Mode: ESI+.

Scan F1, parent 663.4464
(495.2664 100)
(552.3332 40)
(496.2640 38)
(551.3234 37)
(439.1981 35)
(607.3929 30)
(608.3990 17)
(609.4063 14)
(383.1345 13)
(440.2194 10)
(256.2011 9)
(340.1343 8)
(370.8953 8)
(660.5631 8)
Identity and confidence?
[M+H]+ of C42H63O4P; probably Tris(2,4-di-tert-butylphenyl)phosphate, CC(C)(C)c1ccc(OP(=O)(Oc2ccc(C(C)(C)C)cc2C(C)(C)C)Oc2ccc(C(C)(C)C)cc2C(C)(C)C)c(C(C)(C)C)c1 or a near isomer. This scan alone may not settle the call. Confidence 0.72. RT = 13.4 min.
Peaks:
- 609.4063 C38H58O4P+ (C4H6 lost)
- 607.3929 C38H56O4P+ (C4H8 lost)
- 551.3234 C34H48O4P+
- 495.2664 C30H40O4P+
- 439.1981 C26H32O4P+
Candidates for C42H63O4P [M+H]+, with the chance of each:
- Tris(2,4-di-tert-butylphenyl)phosphate, CC(C)(C)c1ccc(OP(=O)(Oc2ccc(C(C)(C)C)cc2C(C)(C)C)Oc2ccc(C(C)(C)C)cc2C(C)(C)C)c(C(C)(C)C)c1 (0.36)
- tris(2,3-ditert-butylphenyl) phosphate, CC(C)(C)c1cccc(OP(=O)(Oc2cccc(C(C)(C)C)c2C(C)(C)C)Oc2cccc(C(C)(C)C)c2C(C)(C)C)c1C(C)(C)C (0.04)
- none of these (0.60)

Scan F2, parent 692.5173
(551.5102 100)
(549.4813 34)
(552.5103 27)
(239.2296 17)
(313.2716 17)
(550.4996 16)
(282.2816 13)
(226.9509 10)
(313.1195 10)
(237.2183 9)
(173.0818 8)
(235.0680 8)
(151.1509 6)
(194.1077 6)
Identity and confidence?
Tentative composition C37H75NO8P+. RT = 14.4 min

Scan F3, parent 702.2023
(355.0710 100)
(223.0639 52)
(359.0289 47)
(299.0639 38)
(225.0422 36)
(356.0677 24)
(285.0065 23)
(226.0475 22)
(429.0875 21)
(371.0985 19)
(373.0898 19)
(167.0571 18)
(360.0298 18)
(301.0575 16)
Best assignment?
Reads as siloxane background ion. Confidence 0.95. RT = 12.7 min

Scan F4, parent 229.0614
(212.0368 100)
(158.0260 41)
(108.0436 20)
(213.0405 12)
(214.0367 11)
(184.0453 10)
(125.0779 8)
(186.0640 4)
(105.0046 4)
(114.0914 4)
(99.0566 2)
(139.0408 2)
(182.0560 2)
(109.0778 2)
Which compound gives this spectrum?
C9H13N2O3S+; most likely C9H12N2O3S as [M+H]+. No structure assigned. Confidence 0.89. RT = 9.8 min.
Peaks:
- 212.0368 C9H10NO3S+ (NH3 lost)
- 158.0260 C6H8NO2S+ (C3H5NO lost)
- 108.0436 C6H6NO+

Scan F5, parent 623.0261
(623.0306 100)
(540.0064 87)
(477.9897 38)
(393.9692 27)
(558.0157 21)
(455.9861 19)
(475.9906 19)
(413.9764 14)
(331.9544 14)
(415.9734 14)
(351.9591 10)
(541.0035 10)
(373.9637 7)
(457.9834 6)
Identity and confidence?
Reads as inorganic or metal-containing ion. Confidence 0.80. RT = 14.4 min

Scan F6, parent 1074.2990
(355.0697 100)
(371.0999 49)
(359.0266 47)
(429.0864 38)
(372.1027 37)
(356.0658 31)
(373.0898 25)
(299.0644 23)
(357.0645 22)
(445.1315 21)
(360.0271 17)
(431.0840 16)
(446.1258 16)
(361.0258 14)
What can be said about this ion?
Reads as siloxane background ion. Confidence 0.95. RT = 12.6 min

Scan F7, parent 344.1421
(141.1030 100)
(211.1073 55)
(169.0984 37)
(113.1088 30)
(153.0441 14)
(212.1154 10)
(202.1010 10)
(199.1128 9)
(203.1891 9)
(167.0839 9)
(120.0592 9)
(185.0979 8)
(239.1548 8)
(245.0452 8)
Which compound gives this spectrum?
By mass alone: 113.1088 C6H13N2+. No confident formula. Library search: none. RT = 9.8 min

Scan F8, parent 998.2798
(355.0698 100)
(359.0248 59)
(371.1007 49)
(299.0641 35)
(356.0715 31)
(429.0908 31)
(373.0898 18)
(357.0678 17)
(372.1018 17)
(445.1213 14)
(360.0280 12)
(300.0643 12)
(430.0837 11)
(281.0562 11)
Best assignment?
Reads as siloxane background ion. Confidence 0.95. RT = 13.5 min

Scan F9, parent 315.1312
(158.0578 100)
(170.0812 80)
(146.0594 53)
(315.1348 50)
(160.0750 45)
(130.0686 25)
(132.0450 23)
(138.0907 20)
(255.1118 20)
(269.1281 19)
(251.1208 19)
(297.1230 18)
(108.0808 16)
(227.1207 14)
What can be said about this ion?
C17H19N2O4+; most likely C17H18N2O4 as [M+H]+. No structure assigned. Confidence 0.84. RT = 10.8 min.
Peaks:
- 315.1348 C17H19N2O4+ precursor
- 297.1230 C17H17N2O3+ (H2O lost)
- 269.1281 C16H17N2O2+ (CH2O2 lost)
- 255.1118 C15H15N2O2+ (C2H4O2 lost)
- 251.1208 C16H15N2O+ (CH2O2 + H2O lost)
- 170.0812 C8H12NO3+
- 160.0750 C10H10NO+
- 146.0594 C9H8NO+
- 138.0907 C8H12NO+
- 132.0450 C8H6NO+
- 108.0808 C7H10N+

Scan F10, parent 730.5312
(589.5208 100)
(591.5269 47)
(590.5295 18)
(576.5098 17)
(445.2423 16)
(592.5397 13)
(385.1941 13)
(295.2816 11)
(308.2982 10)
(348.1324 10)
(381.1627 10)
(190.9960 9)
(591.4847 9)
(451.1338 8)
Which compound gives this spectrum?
Tentative composition C40H77NO8P+. RT = 11.3 min.
Peaks:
- 589.5208 C38H69O4+
- 576.5098 C33H71NO4P+
- 308.2982 C20H38NO+

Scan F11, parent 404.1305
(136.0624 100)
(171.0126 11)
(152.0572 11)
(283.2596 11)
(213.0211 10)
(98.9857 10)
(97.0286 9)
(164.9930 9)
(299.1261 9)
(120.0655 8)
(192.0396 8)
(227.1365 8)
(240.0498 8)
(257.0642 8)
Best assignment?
Ranked ion formulas (unconfirmed): C15H22N3O10+, score 0.13. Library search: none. RT = 10.3 min

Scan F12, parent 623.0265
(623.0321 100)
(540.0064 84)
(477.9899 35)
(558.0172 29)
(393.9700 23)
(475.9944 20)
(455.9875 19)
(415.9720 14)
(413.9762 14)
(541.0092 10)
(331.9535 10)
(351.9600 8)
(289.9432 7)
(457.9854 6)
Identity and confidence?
Reads as inorganic or metal-containing ion. Confidence 0.80. RT = 17.6 min

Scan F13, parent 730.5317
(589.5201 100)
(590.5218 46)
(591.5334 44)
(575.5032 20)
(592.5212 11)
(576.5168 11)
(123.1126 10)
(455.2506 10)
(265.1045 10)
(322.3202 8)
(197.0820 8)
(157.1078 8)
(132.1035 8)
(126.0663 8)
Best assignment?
Tentative composition C40H77NO8P+. RT = 19.2 min.
Peaks:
- 589.5201 C38H69O4+
- 575.5032 C37H67O4+
- 265.1045 C14H17O5+
- 197.0820 C10H13O4+
- 132.1035 C6H14NO2+

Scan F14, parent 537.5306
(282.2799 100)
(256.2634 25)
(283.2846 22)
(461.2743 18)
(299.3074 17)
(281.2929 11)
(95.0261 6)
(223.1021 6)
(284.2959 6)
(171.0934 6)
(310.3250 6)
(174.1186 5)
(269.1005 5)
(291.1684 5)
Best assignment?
Ranked ion formulas (unconfirmed): C34H69N2O2+, score 0.14. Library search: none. RT = 11.6 min

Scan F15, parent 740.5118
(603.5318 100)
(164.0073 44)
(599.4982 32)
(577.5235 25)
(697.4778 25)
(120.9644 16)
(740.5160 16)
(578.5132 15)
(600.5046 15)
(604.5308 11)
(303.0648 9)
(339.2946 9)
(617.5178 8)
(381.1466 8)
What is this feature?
A weak lead: PE 34:1, C39H76NO8P, [M+Na]+. Another ion of the same compound would help confirm this. Confidence 0.50. RT = 12.3 min.
Peaks:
- 740.5160 C39H76NNaO8P+ precursor
- 697.4778 C37H71NaO8P+ (C2H5N lost)
- 617.5178 C37H70NaO5+
- 603.5318 C37H72NaO4+
- 599.4982 C37H68NaO4+
- 164.0073 C2H8NNaO4P+

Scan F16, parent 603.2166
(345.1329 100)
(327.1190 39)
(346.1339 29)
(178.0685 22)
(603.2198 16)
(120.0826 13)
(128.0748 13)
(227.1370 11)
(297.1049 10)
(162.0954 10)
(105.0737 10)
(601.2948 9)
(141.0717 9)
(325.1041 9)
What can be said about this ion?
No confident formula. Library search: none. RT = 10.0 min

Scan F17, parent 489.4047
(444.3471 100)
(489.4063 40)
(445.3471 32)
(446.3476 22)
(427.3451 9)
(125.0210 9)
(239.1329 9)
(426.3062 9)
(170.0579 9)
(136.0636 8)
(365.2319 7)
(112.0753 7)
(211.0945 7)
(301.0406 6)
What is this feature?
Precursor loses C2H7N to 444.3471. Ranked ion formulas (unconfirmed): C30H53N2O3+, score 0.40. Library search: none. RT = 18.6 min

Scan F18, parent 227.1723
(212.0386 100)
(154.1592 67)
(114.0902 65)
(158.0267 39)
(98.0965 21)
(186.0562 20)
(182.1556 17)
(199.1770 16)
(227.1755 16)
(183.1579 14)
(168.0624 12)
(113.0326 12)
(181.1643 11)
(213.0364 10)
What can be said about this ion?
Possibly a dimer of the ion at 114.0902. Precursor loses CO to 199.1770. By mass alone: 154.1592 C10H20N+. No confident formula. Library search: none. RT = 9.7 min

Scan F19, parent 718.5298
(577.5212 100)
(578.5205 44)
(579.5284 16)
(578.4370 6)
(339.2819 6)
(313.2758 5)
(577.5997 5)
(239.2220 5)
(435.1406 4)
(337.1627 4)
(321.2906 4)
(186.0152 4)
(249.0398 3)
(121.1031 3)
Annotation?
Tentative composition C39H77NO8P+. Likely class: Glycerophospholipids. This scan alone may not settle the call. Confidence 0.74. RT = 18.7 min.
Peaks:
- 577.5212 C37H69O4+
- 313.2758 C19H37O3+

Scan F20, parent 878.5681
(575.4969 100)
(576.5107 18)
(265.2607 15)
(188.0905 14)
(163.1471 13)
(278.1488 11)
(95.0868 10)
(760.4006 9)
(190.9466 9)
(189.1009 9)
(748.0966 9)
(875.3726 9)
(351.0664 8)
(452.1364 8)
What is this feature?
C45H85NO13P+; most likely C45H84NO13P as [M+H]+. No structure assigned. This scan alone may not settle the call. Confidence 0.74. RT = 14.4 min.
Peaks:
- 576.5107 C33H71NO4P+
- 278.1488 C12H25NO4P+
- 188.0905 C8H14NO4+
- 163.1471 C12H19+
- 95.0868 C7H11+
Candidates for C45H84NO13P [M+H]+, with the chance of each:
- CCCCCC=CCC=CCCCCCCCC(=O)OC(COC(=O)CCCCCCCCCCCCCCC)COP(=O)(O)OCCNCC1(O)OCC(O)C(O)C1O (0.42)
- none of these (0.58)

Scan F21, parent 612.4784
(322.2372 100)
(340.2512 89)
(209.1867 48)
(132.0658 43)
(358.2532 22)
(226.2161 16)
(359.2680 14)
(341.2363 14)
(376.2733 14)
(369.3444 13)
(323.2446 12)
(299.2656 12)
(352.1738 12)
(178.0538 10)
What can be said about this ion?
No confident formula. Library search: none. RT = 19.4 min

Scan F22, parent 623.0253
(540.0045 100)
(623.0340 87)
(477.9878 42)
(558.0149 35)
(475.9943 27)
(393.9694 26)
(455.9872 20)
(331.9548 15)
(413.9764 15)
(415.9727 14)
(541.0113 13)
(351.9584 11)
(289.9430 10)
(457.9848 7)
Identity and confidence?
Reads as inorganic or metal-containing ion. Confidence 0.80. RT = 18.7 min

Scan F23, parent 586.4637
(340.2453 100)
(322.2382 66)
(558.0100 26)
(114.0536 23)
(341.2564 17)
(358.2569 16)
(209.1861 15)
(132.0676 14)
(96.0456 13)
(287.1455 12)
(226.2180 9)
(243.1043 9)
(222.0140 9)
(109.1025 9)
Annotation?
By mass alone: 109.1025 C8H13+. Ranked ion formulas (unconfirmed): C33H64NO7+, score 0.09. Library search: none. RT = 19.5 min

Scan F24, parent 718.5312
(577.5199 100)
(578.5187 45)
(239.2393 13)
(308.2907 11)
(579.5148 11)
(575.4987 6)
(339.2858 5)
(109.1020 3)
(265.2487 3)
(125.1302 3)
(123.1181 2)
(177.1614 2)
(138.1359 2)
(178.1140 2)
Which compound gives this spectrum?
Tentative composition C39H77NO8P+. This scan alone may not settle the call. Confidence 0.64. RT = 12.5 min.
Peaks:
- 579.5148 C33H72O5P+
- 577.5199 C37H69O4+
- 339.2858 C21H39O3+
- 239.2393 C16H31O+

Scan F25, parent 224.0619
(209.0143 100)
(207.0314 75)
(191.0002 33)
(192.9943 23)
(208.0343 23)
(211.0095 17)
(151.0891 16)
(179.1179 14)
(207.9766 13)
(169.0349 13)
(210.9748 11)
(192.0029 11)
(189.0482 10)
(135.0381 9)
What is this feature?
Reads as metal adduct ion. Confidence 0.54. RT = 10.3 min

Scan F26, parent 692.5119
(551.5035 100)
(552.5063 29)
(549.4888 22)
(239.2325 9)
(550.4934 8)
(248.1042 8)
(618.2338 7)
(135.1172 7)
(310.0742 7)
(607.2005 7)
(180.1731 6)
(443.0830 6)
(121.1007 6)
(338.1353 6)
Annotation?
Ranked ion formulas (unconfirmed): C40H70NO8+, score 0.20; C37H74NO8S+, score 0.13. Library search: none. RT = 18.9 min

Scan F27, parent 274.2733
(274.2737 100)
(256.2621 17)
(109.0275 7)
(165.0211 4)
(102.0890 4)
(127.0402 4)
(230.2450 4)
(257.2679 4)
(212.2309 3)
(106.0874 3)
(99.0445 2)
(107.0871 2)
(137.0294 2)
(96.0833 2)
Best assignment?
Tentative composition C16H36NO2+. RT = 18.5 min

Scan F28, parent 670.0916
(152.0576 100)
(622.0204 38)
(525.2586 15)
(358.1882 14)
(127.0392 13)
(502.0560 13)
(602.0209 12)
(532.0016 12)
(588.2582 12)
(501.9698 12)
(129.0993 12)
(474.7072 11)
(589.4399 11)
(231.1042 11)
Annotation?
Tentative composition C19H26N7O16P2+. Confidence 0.56. RT = 16.0 min.
Peaks:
- 127.0392 C6H7O3+
Candidates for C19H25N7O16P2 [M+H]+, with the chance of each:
- Nc1nc2c(ncn2C2OC(CO)C(OP(=O)(O)OCC3OC(n4ccc(=O)[nH]c4=O)C(O)C3OP(=O)(O)O)C2O)c(=O)[nH]1 (0.32)
- none of these (0.68)

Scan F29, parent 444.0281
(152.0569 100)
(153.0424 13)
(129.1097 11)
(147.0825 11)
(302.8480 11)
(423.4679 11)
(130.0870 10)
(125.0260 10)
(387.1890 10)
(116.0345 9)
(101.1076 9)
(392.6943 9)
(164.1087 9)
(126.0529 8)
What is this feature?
By mass alone: 101.1076 C5H13N2+. No confident formula. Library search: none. RT = 16.4 min

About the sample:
Organism listed for the study: Colostethus panamansis
Instrument: maXis
Study design: Bacterial isolates cultured from the skin of Panamanian rocket frogs were extracted and profiled by LC-MS/MS to map metabolites onto a 3D frog model. Isolates come from dorsal and ventral body regions of four frogs. Controls include an R2A medium blank and pure compounds.
Sample metadata: setting: ventral skin; extract: ethyl acetate; medium: R2A broth
Dataset: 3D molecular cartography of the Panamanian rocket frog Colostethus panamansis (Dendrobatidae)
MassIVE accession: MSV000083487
